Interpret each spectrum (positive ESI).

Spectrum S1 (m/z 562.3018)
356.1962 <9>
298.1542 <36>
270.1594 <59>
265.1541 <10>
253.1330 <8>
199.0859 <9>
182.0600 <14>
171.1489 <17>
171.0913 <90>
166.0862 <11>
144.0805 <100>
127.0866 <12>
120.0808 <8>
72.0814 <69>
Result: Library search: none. No confident formula. Low-mass fragments fit 171.1489 C9H19N2O+, 171.0913 C11H11N2+, 166.0862 C9H12NO2+, 144.0805 C10H10N+, 127.0866 C6H11N2O+, 120.0808 C8H10N+. Retention time: 35.9 min.

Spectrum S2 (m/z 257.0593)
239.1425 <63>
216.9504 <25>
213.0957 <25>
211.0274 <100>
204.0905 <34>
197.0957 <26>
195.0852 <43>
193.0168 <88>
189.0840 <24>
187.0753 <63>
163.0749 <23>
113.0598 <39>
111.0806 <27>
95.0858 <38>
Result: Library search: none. No confident formula. Low-mass fragments fit 113.0598 C6H9O2+, 111.0806 C7H11O+, 95.0858 C7H11+. Retention time: 36.0 min.

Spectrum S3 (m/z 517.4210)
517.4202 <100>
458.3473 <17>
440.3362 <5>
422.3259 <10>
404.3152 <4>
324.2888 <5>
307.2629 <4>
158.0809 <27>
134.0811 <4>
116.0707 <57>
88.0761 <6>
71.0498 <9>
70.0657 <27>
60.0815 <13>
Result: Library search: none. No confident formula. Low-mass fragments fit 158.0809 C7H12NO3+, 134.0811 C5H12NO3+, 116.0707 C5H10NO2+. Retention time: 36.0 min.

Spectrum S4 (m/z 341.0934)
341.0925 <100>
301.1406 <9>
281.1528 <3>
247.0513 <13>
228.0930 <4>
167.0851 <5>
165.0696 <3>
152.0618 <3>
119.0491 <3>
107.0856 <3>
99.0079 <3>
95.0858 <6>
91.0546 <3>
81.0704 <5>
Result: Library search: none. No confident formula. Low-mass fragments fit 107.0856 C8H11+, 99.0079 C4H3O3+, 95.0858 C7H11+, 91.0546 C7H7+. Retention time: 36.0 min.

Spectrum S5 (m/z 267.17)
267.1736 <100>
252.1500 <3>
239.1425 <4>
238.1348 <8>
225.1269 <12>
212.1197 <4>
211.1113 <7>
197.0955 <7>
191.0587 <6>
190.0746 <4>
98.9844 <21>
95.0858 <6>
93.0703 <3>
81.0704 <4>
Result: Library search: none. No confident formula. Low-mass fragments fit 95.0858 C7H11+, 93.0703 C7H9+. Retention time: 36.0 min.

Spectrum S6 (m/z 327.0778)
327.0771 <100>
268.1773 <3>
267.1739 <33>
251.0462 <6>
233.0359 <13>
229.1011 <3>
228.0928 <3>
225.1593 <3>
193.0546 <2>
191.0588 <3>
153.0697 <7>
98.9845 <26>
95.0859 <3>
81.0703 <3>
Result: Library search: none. No confident formula. Low-mass fragments fit 95.0859 C7H11+. Retention time: 36.1 min.

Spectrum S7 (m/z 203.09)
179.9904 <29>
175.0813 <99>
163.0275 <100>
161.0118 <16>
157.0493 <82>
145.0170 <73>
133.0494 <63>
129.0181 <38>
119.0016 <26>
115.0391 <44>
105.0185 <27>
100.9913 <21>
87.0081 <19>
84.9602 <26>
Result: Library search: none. No confident formula. Low-mass fragments fit 157.0493 C7H9O4+, 133.0494 C5H9O4+, 129.0181 C5H5O4+, 115.0391 C5H7O3+, 105.0185 C3H5O4+. Retention time: 36.1 min.

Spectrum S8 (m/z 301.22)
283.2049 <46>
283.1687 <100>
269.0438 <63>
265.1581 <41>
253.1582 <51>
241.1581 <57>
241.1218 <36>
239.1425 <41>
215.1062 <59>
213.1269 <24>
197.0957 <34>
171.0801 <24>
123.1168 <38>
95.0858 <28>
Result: Likely calcium adduct ion: CaC17H34Na+. Retention time: 36.1 min.

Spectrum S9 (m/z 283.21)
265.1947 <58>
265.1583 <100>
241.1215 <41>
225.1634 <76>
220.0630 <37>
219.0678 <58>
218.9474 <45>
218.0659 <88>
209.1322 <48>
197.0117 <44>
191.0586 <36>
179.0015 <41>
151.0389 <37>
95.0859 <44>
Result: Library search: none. No confident formula. Low-mass fragments fit 95.0859 C7H11+. Retention time: 36.1 min.

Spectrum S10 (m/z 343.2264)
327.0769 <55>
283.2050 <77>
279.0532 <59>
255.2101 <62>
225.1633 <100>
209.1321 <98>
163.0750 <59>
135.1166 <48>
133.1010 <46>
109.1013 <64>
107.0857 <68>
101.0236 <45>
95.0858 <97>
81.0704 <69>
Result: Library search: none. No confident formula. Low-mass fragments fit 135.1166 C10H15+, 133.1010 C10H13+, 109.1013 C8H13+, 107.0857 C8H11+, 101.0236 C4H5O3+, 95.0858 C7H11+. Retention time: 36.1 min.

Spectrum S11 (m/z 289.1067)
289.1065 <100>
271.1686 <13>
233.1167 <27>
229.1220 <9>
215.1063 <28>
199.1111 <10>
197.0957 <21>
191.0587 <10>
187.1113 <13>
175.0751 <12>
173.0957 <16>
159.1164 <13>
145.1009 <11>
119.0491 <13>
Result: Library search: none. No confident formula. Low-mass fragments fit 159.1164 C12H15+, 145.1009 C11H13+. Retention time: 36.1 min.

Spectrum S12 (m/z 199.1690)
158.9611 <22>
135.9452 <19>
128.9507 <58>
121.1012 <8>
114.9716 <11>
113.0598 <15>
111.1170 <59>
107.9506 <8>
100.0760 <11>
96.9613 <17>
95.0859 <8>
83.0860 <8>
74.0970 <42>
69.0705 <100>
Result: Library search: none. No confident formula. Low-mass fragments fit 113.0598 C6H9O2+, 111.1170 C8H15+, 95.0859 C7H11+. Retention time: 36.2 min.

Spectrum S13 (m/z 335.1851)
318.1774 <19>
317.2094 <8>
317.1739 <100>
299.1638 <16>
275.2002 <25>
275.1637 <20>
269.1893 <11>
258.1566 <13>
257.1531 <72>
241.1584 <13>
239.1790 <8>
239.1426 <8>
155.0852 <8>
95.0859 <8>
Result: Likely calcium adduct ion: CaC17H31N2S+. Retention time: 36.2 min.

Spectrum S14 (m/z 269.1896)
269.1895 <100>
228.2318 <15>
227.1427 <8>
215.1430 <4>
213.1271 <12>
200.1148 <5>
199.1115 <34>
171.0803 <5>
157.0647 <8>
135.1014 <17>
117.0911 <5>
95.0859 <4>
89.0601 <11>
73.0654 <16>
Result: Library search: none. No confident formula. Low-mass fragments fit 135.1014 C6H15O3+, 95.0859 C7H11+. Retention time: 36.2 min.

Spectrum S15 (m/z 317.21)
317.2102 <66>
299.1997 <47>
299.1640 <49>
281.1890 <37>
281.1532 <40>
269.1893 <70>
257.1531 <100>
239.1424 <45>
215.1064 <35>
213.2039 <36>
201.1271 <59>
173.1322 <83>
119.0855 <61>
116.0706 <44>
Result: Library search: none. No confident formula. Low-mass fragments fit 173.1322 C13H17+, 119.0855 C9H11+, 116.0706 C5H10NO2+. Retention time: 36.2 min.

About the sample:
Source: Aspergillus wentii
Acquired on: Q Exactive
Project: FAC-MS A terreus
Keywords: FAC-MS
